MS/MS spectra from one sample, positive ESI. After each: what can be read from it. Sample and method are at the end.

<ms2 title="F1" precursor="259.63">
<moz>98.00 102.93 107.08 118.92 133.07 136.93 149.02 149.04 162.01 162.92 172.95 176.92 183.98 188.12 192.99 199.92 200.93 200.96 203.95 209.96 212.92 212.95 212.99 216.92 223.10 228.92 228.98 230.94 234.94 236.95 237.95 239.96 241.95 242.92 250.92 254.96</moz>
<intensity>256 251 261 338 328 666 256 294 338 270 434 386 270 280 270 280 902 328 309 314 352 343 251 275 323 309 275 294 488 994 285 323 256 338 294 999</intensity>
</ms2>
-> Reads as inorganic or metal-containing ion. Retention time: 382 s.

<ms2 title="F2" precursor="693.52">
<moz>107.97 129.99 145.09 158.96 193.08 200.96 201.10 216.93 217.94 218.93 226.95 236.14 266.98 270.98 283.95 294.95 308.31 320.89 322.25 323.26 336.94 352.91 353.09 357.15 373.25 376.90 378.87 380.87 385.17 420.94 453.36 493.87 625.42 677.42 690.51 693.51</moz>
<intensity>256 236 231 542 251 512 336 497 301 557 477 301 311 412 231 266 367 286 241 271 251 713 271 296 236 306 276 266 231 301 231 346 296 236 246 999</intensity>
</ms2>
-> Reads as inorganic or metal-containing ion. Retention time: 576 s.

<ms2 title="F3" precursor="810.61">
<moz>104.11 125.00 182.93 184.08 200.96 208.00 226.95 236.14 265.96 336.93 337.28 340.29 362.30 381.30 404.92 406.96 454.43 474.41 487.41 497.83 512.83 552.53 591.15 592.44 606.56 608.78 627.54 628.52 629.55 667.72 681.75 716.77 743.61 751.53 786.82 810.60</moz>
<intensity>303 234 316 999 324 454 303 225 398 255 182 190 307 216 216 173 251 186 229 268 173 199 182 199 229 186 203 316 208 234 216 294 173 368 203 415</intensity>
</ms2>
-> Ion formula probably C46H85NO8P+. Retention time: 557 s.

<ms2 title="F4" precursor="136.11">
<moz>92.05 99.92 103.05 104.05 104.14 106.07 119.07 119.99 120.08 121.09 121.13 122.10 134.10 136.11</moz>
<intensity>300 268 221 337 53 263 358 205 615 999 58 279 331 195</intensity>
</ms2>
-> Ion formula C9H14N+; adduct and structure open. Retention time: 467 s.

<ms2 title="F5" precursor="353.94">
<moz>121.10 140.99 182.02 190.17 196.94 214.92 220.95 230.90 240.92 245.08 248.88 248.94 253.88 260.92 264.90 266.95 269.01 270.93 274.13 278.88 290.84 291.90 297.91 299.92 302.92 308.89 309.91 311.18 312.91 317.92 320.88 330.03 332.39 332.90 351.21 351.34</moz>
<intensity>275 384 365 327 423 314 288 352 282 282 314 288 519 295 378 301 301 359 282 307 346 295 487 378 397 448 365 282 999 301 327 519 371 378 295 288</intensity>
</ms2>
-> Reads as inorganic or metal-containing ion. Retention time: 384 s.

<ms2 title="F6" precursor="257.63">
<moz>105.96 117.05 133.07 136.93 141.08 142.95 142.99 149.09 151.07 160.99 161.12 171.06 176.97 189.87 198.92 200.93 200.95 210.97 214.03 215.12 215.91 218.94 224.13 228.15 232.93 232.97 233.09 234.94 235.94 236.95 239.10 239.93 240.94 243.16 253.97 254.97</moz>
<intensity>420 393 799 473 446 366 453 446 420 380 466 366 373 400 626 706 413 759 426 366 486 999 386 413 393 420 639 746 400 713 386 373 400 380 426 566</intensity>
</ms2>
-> Reads as inorganic or metal-containing ion. Retention time: 357 s.

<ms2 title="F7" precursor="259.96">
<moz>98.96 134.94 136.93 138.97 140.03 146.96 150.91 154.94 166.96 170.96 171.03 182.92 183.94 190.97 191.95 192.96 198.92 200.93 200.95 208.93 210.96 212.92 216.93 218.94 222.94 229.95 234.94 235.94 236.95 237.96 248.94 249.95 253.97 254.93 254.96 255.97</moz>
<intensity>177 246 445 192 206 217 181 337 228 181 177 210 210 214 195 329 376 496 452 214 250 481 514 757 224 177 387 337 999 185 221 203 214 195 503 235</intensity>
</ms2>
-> Reads as inorganic or metal-containing ion. Retention time: 380 s.

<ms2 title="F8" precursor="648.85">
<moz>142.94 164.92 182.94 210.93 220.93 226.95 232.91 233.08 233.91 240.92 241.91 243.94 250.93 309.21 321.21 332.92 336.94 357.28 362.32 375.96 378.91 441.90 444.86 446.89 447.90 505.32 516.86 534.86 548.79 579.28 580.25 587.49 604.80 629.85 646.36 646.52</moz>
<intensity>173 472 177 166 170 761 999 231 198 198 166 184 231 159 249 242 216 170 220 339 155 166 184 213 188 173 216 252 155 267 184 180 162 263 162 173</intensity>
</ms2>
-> Reads as inorganic or metal-containing ion. Retention time: 558 s.

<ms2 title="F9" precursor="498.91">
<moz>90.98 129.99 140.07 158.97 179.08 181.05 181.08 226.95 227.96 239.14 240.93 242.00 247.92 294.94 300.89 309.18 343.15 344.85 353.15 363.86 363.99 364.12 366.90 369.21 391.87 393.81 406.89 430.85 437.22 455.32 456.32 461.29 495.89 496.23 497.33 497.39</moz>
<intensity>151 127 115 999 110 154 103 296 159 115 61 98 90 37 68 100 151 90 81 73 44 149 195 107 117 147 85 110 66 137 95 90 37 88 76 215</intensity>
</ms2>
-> Reads as inorganic or metal-containing ion. A better scan would help confirm this. Retention time: 579 s.

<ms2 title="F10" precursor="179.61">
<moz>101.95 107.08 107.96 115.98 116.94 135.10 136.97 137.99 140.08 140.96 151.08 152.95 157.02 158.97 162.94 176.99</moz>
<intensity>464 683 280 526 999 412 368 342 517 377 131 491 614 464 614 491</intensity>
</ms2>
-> Reads as inorganic or metal-containing ion. Retention time: 449 s.

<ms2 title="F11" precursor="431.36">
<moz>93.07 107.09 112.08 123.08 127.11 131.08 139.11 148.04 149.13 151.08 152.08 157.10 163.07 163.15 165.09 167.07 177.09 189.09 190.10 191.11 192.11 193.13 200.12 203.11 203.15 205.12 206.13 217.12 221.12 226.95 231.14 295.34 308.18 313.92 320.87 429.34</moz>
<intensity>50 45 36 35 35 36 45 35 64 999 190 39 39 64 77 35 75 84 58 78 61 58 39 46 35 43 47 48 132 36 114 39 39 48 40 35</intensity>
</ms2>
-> Ion formula probably C28H47O3+. Retention time: 434 s.
Possible structures for C28H46O3 [M+H]+ (probability): Cc1c(O)cc2c(c1C)OC(C)(C(=O)CCC(C)CCCC(C)CCCC(C)C)CC2 (in silico) (0.08) | Cc1c(O)cc2c(c1C)OC(C)(CCCC(C)CCCC(C)CCCC(C)C)CC2=O (0.05) | Cc1cc(O)c(C=O)c2c1OC(C)(CCCC(C)CCCC(C)CCCC(C)C)CC2 (0.04) | Cc1c(O)cc2c(c1C)OC(C)(CCCC(C)CCCC(C)CCCC(C)C=O)CC2 (in silico) (0.03) | not listed (0.80)

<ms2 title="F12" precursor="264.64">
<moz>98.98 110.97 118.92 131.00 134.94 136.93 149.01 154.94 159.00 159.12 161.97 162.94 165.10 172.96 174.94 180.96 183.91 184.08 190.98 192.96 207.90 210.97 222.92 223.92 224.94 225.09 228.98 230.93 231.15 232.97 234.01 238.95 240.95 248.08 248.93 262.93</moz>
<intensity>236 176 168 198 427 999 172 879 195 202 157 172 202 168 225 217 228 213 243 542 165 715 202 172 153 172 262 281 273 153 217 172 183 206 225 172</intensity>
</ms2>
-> Reads as inorganic or metal-containing ion. Retention time: 374 s.

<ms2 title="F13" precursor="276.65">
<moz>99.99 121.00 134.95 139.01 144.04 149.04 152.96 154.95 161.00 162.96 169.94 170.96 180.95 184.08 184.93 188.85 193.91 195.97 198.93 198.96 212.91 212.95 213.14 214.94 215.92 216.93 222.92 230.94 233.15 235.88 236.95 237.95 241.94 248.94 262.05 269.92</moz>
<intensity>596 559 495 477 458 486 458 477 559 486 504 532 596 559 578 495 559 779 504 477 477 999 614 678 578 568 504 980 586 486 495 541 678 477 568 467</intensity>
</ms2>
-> Reads as inorganic or metal-containing ion. Retention time: 379 s.

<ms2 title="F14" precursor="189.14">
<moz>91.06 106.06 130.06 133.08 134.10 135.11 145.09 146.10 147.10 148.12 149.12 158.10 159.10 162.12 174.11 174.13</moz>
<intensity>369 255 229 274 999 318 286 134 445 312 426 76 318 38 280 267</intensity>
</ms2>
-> Ion formula probably C12H17N2+. Retention time: 588 s.

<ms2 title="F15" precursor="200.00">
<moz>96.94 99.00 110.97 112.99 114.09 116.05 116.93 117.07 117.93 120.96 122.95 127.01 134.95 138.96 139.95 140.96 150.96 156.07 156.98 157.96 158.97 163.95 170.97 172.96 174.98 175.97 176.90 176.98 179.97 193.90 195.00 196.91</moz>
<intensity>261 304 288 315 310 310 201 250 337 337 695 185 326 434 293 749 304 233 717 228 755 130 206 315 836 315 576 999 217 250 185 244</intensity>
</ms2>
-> Reads as inorganic or metal-containing ion. Retention time: 434 s.

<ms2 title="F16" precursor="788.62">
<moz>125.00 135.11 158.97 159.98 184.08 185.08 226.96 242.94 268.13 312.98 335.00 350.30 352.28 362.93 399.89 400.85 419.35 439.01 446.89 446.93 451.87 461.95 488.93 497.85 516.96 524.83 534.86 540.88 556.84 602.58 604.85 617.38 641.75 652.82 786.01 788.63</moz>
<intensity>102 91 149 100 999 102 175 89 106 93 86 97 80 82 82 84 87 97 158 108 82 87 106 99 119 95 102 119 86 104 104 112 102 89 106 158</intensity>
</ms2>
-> Ion formula probably C44H87NO8P+. Retention time: 567 s.
